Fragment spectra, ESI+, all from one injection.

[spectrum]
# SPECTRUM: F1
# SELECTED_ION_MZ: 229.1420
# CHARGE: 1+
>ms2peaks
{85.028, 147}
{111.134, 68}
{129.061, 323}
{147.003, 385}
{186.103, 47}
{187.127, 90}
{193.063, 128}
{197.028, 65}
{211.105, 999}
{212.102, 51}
Tentative composition C12H21O4+. This scan alone may not settle the call. Much of the strong signal is not assigned to this ion. Retention time: 633 s.

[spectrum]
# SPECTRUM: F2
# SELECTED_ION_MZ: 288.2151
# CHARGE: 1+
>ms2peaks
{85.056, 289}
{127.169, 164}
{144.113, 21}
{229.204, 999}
Tentative composition C15H30NO4+. This scan alone may not settle the call. (p = 0.65). Retention time: 634 s.

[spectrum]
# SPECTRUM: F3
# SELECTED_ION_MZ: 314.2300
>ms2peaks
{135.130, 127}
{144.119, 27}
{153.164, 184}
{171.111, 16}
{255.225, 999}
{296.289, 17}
Tentative composition C17H32NO4+. This scan alone may not settle the call. Much of the strong signal is not assigned to this ion. Retention time: 652 s.

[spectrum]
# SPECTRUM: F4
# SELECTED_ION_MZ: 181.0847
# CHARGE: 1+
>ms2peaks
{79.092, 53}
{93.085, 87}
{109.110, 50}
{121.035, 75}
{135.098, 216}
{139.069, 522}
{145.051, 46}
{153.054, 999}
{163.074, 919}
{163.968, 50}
Tentative composition C10H13O3+. This scan alone may not settle the call. (p = 0.79). Retention time: 672 s.
Assigned peaks: 153.054 C8H9O3+; 163.074 C10H11O2+

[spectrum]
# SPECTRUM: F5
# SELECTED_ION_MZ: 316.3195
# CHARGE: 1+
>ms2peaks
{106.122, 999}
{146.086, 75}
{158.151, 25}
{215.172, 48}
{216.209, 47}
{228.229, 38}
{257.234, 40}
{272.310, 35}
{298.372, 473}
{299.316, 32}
Tentative composition C19H42NO2+. This scan alone may not settle the call. Much of the strong signal is not assigned to this ion. Retention time: 678 s.

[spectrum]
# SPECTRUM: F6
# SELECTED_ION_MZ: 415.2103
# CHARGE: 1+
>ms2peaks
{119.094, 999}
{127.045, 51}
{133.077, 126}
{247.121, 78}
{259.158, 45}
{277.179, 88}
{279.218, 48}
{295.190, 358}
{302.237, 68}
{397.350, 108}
Tentative composition C24H31O6+. This scan alone may not settle the call. Much of the strong signal is not assigned to this ion. Retention time: 688 s.

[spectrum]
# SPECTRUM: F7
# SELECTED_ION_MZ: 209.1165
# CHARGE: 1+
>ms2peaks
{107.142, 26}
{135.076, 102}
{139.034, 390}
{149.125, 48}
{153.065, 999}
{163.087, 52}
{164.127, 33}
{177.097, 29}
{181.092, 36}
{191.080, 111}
Composition C12H17O3+; not identified further. This scan alone may not settle the call. Much of the strong signal is not assigned to this ion. Retention time: 696 s.

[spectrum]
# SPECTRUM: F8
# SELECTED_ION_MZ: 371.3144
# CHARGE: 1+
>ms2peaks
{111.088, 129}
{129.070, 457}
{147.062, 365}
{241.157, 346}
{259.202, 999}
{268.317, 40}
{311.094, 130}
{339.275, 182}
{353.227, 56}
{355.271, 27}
Tentative composition C22H43O4+. This scan alone may not settle the call. Much of the strong signal is not assigned to this ion. Retention time: 706 s.

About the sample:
Organism or sample type: Homo sapiens
Instrument: LTQ Orbitrap Velos (Thermo Scientific)
Preparation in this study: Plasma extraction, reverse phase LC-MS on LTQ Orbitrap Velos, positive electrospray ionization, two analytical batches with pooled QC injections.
Material: maternal plasma
Data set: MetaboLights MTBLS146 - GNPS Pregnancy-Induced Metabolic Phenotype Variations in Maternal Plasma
